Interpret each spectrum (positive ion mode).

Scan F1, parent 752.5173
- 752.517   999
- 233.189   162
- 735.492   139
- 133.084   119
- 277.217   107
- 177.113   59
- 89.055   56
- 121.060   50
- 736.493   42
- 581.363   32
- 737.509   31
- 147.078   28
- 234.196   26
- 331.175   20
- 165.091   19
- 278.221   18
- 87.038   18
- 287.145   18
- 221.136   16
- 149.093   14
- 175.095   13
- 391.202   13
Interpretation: Tentatively CC(C)(C)CC(C)(C)c1ccc(OCCOCCOCCOCCOCCOCCOCCOCCOCCOCCOCCOCCO)cc1 or a related isomer (C38H70O13, [M+NH4]+). Retention 786 s.
Fragment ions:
  752.517 precursor
  735.492 C38H71O13+
  391.202 C29H27O+
  331.175 C16H27O7+
  287.145 C14H23O6+
  277.217 C18H29O2+
  233.189 C16H25O+
  221.136 C10H21O5+
  177.113 C8H17O4+
  175.095 C8H15O4+
  165.091 C10H13O2+
Possible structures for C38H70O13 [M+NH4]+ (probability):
  CC(C)(C)CC(C)(C)c1ccc(OCCOCCOCCOCCOCCOCCOCCOCCOCCOCCOCCOCCO)cc1 (45%)
  CCCCCCCCc1ccc(OCCOCCOCCOCCOCCOCCOCCOCCOCCOCCOCCOCCO)cc1 (12%)
  none of these (43%)

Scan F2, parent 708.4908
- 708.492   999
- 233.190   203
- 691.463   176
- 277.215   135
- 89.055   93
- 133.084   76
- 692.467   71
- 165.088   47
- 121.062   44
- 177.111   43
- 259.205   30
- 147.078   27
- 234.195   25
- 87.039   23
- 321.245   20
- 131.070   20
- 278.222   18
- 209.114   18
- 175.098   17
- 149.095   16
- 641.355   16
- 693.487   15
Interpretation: Tentatively Octoxynol-11, CC(C)(C)CC(C)(C)c1ccc(OCCOCCOCCOCCOCCOCCOCCOCCOCCOCCOCCO)cc1 (C36H66O12, [M+NH4]+). Retention 785 s.
Fragment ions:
  708.492 precursor
  691.463 C36H67O12+
  277.215 C18H29O2+
  259.205 C18H27O+
  233.190 C16H25O+
  177.111 C8H17O4+
  149.095 C10H13O+
  131.070 C6H11O3+
Possible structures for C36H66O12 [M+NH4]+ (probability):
  Octoxynol-11, CC(C)(C)CC(C)(C)c1ccc(OCCOCCOCCOCCOCCOCCOCCOCCOCCOCCOCCO)cc1 (51%)
  CCCCCCCCc1ccc(OCCOCCOCCOCCOCCOCCOCCOCCOCCOCCOCCO)cc1 (11%)
  none of these (38%)

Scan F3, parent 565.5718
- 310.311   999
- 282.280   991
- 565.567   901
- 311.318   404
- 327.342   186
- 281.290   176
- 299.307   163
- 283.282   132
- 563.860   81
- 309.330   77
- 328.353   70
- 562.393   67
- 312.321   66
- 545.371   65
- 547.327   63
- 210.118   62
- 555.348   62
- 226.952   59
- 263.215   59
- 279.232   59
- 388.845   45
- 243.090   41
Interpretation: Likely N-[2-(hexadecanoylamino)ethyl]octadecanamide, CCCCCCCCCCCCCCCCCC(=O)NCCNC(=O)CCCCCCCCCCCCCCC or a close isomer (C36H72N2O2, [M+H]+). Likely class: Fatty Acyls. This scan alone may not settle the call. Retention 784 s.
Fragment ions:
  565.567 precursor
  328.353 C21H46NO+
  310.311 C20H40NO+
  299.307 C18H39N2O+
  282.280 C18H36NO+
  279.232 C18H31O2+
Possible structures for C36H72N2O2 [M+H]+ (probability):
  N-[2-(hexadecanoylamino)ethyl]octadecanamide, CCCCCCCCCCCCCCCCCC(=O)NCCNC(=O)CCCCCCCCCCCCCCC (74%)
  none of these (26%)

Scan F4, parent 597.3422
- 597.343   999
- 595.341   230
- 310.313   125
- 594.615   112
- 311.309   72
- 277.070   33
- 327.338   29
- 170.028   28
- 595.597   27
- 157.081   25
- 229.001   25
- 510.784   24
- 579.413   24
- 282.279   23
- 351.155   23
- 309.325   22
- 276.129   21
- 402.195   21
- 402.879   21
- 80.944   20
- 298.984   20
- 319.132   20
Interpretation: The ion is C30H54KO9+. Another ion of the same compound would help confirm this. Retention 784 s.

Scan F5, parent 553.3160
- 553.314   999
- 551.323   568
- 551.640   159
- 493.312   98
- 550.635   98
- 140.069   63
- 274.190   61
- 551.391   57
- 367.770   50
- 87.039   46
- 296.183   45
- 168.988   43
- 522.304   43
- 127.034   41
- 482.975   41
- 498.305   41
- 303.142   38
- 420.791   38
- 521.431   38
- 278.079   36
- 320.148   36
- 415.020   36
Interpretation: The ion is C28H50KO8+. Another ion of the same compound would help confirm this. Retention 783 s.

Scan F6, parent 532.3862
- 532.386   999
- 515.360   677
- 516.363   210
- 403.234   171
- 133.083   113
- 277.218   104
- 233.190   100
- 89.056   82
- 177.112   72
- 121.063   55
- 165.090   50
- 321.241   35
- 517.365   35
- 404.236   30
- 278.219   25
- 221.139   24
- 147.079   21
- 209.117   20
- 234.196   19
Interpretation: Likely CC(C)(C)CC(C)(C)c1ccc(OCCOCCOCCOCCOCCOCCOCCO)cc1 (C28H50O8, [M+NH4]+). Likely class: Benzene and substituted derivatives. Retention 786 s.
Fragment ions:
  532.386 precursor
  515.360 C28H51O8+
  403.234 C20H35O8+ (*c1ccc(OCCOCCOCCOCCOCCOCCOCCO)cc1)
  277.218 C18H29O2+ (*CCOCCOc1ccc(C(C)(C)CC(C)(C)C)cc1)
  233.190 C16H25O+ (*CCOc1ccc(C(C)(C)CC(C)(C)C)cc1)
  165.090 C10H13O2+
Possible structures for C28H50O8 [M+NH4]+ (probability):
  CC(C)(C)CC(C)(C)c1ccc(OCCOCCOCCOCCOCCOCCOCCO)cc1 (76%)
  CCCCCC(C)(C)c1ccc(OCCOCCOCCOCCOCCOCCOCCO)cc1 (4%)
  none of these (20%)

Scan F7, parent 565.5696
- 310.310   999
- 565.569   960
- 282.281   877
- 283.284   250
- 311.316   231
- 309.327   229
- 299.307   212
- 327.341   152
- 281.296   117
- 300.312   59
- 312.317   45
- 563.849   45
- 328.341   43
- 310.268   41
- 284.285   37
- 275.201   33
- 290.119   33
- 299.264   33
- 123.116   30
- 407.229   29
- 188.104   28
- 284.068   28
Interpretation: Likely N-[2-(hexadecanoylamino)ethyl]octadecanamide, CCCCCCCCCCCCCCCCCC(=O)NCCNC(=O)CCCCCCCCCCCCCCC or a close isomer (C36H72N2O2, [M+H]+). Retention 785 s.
Fragment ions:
  565.569 precursor
  310.310 C20H40NO+
  309.327 C20H41N2+
  299.307 C18H39N2O+
  282.281 C18H36NO+
  281.296 C18H37N2+
Possible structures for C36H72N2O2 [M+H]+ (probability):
  N-[2-(hexadecanoylamino)ethyl]octadecanamide, CCCCCCCCCCCCCCCCCC(=O)NCCNC(=O)CCCCCCCCCCCCCCC (72%)
  none of these (28%)

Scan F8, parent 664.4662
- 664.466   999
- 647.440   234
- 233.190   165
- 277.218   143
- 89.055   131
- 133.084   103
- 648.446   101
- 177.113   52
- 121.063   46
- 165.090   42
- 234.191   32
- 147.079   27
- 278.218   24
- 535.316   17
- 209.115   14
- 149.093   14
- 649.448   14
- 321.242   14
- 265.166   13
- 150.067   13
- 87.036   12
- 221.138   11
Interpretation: Tentatively Oxtoxynol-10, CC(C)(C)CC(C)(C)c1ccc(OCCOCCOCCOCCOCCOCCOCCOCCOCCOCCO)cc1 (C34H62O11, [M+NH4]+). Likely class: Benzene and substituted derivatives. Retention 784 s.
Fragment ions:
  664.466 precursor
  647.440 C34H63O11+
  321.242 C20H33O3+
  277.218 C18H29O2+
  233.190 C16H25O+
  221.138 C10H21O5+
  209.115 C12H17O3+
  177.113 C8H17O4+
  165.090 C10H13O2+
  147.079 C10H11O+
  121.063 C8H9O+
Possible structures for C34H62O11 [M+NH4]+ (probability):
  Oxtoxynol-10, CC(C)(C)CC(C)(C)c1ccc(OCCOCCOCCOCCOCCOCCOCCOCCOCCOCCO)cc1 (59%)
  CCCCCCCCc1ccc(OCCOCCOCCOCCOCCOCCOCCOCCOCCOCCO)cc1 (10%)
  CCCCCC(C)(C)c1ccc(OCCOCCOCCOCCOCCOCCOCCOCCOCCOCCO)cc1 (4%)
  none of these (27%)

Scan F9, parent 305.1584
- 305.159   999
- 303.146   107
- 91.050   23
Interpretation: Best ion formula, uncertain: C14H25O7+. Possibly formed in the source. Retention 783 s.

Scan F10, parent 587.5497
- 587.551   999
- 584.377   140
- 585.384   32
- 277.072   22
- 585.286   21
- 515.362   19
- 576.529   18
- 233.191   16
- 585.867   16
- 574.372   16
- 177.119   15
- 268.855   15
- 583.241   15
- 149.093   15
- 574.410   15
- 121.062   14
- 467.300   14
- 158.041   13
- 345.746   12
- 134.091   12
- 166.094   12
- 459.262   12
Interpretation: The ion is C36H72N2NaO2+. Another ion of the same compound would help confirm this. Retention 786 s.

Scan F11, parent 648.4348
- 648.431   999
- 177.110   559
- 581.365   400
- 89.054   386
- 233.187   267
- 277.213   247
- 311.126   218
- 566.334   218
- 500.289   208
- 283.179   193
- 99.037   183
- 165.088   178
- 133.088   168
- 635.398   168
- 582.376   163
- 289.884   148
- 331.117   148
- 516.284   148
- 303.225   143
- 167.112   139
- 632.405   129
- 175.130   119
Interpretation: Best ion formula, uncertain: C34H63O11+. The selected precursor is its M+1 isotope peak. Retention 784 s.

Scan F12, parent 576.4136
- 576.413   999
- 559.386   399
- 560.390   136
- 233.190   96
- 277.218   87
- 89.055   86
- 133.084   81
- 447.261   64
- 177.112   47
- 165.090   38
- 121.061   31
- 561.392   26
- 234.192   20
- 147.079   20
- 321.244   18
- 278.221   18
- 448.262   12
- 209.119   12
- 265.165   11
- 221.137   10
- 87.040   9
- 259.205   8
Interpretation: Likely Anapoe-X-114, CC(C)(C)CC(C)(C)c1ccc(OCCOCCOCCOCCOCCOCCOCCOCCO)cc1 (C30H54O9, [M+NH4]+). Likely class: Benzene and substituted derivatives. Retention 784 s.
Fragment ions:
  576.413 precursor
  559.386 C30H55O9+
  447.261 C22H39O9+ (*c1ccc(OCCOCCOCCOCCOCCOCCOCCOCCO)cc1)
  277.218 C18H29O2+ (*CCOCCOc1ccc(C(C)(C)CC(C)(C)C)cc1)
  233.190 C16H25O+ (*CCOc1ccc(C(C)(C)CC(C)(C)C)cc1)
  177.112 C8H17O4+ (*CCOCCOCCOCCO)
  165.090 C10H13O2+
  147.079 C10H11O+
Possible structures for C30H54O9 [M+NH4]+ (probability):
  Anapoe-X-114, CC(C)(C)CC(C)(C)c1ccc(OCCOCCOCCOCCOCCOCCOCCOCCO)cc1 (75%)
  CCCCCCCCc1ccc(OCCOCCOCCOCCOCCOCCOCCOCCO)cc1 (4%)
  none of these (21%)

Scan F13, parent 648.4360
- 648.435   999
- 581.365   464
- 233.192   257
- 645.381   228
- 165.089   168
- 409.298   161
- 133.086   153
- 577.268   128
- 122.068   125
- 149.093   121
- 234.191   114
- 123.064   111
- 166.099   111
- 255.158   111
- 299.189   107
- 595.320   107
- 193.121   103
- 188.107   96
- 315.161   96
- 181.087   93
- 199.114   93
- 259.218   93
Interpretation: Best ion formula, uncertain: C34H63O11+. The selected precursor is its M+1 isotope peak. Retention 783 s.

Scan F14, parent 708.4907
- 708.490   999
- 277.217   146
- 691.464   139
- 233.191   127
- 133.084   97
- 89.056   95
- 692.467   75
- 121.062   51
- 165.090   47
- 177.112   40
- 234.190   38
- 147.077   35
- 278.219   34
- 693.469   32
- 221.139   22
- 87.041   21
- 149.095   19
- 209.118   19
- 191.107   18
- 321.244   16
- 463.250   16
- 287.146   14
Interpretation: Tentatively Octoxynol-11, CC(C)(C)CC(C)(C)c1ccc(OCCOCCOCCOCCOCCOCCOCCOCCOCCOCCOCCO)cc1 (C36H66O12, [M+NH4]+). Retention 786 s.
Fragment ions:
  708.490 precursor
  691.464 C36H67O12+
  463.250 C22H39O10+
  287.146 C14H23O6+
  277.217 C18H29O2+
  233.191 C16H25O+
  209.118 C12H17O3+
  191.107 C12H15O2+
  177.112 C8H17O4+
  165.090 C10H13O2+
  149.095 C10H13O+
Possible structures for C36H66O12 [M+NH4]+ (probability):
  Octoxynol-11, CC(C)(C)CC(C)(C)c1ccc(OCCOCCOCCOCCOCCOCCOCCOCCOCCOCCOCCO)cc1 (51%)
  CCCCCCCCc1ccc(OCCOCCOCCOCCOCCOCCOCCOCCOCCOCCOCCO)cc1 (11%)
  none of these (38%)

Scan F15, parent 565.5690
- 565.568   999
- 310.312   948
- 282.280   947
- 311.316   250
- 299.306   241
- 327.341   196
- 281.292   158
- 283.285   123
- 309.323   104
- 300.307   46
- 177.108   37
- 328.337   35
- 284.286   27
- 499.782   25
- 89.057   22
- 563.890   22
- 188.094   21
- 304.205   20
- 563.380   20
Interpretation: Likely N-[2-(hexadecanoylamino)ethyl]octadecanamide, CCCCCCCCCCCCCCCCCC(=O)NCCNC(=O)CCCCCCCCCCCCCCC or a close isomer (C36H72N2O2, [M+H]+). Likely class: Fatty Acyls. Retention 786 s.
Fragment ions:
  565.568 precursor
  310.312 C20H40NO+
  309.323 C20H41N2+
  299.306 C18H39N2O+
  282.280 C18H36NO+
  281.292 C18H37N2+
Possible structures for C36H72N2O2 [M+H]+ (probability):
  N-[2-(hexadecanoylamino)ethyl]octadecanamide, CCCCCCCCCCCCCCCCCC(=O)NCCNC(=O)CCCCCCCCCCCCCCC (73%)
  none of these (27%)

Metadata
Source: Citrus sinensis
Acquired on: maXis 4G
Study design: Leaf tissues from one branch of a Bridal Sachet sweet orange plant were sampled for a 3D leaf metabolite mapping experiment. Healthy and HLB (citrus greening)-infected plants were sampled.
Run details: extract: ethanol (100%); material: leaf
Title: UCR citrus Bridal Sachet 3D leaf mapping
